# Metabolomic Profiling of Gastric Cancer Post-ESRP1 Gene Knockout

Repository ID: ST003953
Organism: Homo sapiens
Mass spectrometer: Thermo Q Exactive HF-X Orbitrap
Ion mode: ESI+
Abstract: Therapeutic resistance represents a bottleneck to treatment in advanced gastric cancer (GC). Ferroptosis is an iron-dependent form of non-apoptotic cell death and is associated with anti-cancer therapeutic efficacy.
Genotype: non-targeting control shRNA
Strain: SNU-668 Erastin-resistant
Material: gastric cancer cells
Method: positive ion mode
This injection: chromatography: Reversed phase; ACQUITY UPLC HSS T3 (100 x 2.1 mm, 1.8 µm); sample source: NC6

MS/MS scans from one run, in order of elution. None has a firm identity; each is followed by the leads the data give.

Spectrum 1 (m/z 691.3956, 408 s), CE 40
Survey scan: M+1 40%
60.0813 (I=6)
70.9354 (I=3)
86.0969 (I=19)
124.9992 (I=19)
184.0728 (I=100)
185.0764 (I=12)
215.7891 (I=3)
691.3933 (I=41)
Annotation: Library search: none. Formula: undetermined. Small ions: 86.0969 C5H12N+, 60.0813 C3H10N+.

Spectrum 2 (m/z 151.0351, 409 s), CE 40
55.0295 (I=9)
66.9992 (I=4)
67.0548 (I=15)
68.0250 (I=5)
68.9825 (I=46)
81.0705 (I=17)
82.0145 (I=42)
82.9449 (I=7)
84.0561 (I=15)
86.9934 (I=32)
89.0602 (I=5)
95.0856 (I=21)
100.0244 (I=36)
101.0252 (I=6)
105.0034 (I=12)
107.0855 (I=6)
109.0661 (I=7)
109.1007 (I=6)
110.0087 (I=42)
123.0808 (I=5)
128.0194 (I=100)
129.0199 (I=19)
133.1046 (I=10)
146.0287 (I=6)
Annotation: Likely magnesium adduct ion: MgC5H7N2O2+. Confidence 0.79.

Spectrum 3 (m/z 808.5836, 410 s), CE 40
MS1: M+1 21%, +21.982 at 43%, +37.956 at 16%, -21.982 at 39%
60.0814 (I=5) [C3H10N+]
67.0548 (I=3)
69.0703 (I=3)
71.0735 (I=5)
81.0703 (I=3)
86.0967 (I=33) [C5H12N+]
95.0856 (I=2)
98.9845 (I=3)
124.9998 (I=19)
146.9813 (I=13) [C2H5NaO4P+]
184.0730 (I=100)
185.0752 (I=3)
808.5828 (I=2) [C44H84NNaO8P+ (precursor)]
Annotation: Best ion formula, uncertain: C44H84NNaO8P+. Confidence 0.52.

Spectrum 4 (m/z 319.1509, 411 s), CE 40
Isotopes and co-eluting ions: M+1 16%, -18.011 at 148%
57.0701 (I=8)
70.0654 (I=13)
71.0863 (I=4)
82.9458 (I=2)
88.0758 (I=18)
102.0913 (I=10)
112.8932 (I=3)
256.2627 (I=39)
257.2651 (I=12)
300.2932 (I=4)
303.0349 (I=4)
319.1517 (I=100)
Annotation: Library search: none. Formula: undetermined. Small ions: 102.0913 C5H12NO+, 88.0758 C4H10NO+, 70.0654 C4H8N+, 57.0701 C4H9+. Possible markers: 70.0654 (proline immonium).

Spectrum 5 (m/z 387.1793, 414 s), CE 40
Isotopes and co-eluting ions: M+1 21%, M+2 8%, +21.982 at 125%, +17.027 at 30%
79.0544 (I=3)
105.0701 (I=100) [C8H9+]
106.0738 (I=6)
177.0875 (I=9)
207.0991 (I=3)
Annotation: [M+H]+ of C22H26O6; best candidate, uncertain: Cc1ccc(C2OC3COC(c4ccc(C)cc4)OC3C(C(O)CO)O2)cc1. Confidence 0.59.
Candidates for C22H26O6 [M+H]+, with the chance of each: 0.59 Cc1ccc(C2OC3COC(c4ccc(C)cc4)OC3C(C(O)CO)O2)cc1 | 0.41 not listed

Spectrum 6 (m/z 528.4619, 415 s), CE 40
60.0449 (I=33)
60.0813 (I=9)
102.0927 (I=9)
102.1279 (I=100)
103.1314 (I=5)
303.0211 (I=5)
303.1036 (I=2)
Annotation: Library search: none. Ranked ion formulas (unconfirmed): C31H62NO5+ (61% of fragment height). Small ions: 102.1279 C6H16N+, 60.0813 C3H10N+, 60.0449 C2H6NO+. The spectrum may be mixed.

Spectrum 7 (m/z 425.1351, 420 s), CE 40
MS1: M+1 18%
60.0811 (I=6)
85.0286 (I=41) [C4H5O2+]
95.0863 (I=2) [C7H11+]
213.9052 (I=4)
213.9424 (I=3)
303.0701 (I=7)
365.1953 (I=10)
425.1345 (I=100) [C22H26KO6+ (precursor)]
Annotation: [M+K]+ of C22H26O6; best candidate, uncertain: Cc1ccc(C2OC3COC(c4ccc(C)cc4)OC3C(C(O)CO)O2)cc1. Another ion of the same compound would help confirm this. Confidence 0.54.

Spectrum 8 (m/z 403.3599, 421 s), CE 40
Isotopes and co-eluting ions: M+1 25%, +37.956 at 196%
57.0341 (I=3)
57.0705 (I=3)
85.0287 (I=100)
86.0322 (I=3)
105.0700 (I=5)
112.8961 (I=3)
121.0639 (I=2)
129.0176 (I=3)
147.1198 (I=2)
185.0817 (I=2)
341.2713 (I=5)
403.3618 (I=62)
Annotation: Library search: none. Ranked ion formulas (unconfirmed): C24H51O2S+ (60% of fragment height). Small ions: 85.0287 C4H5O2+.
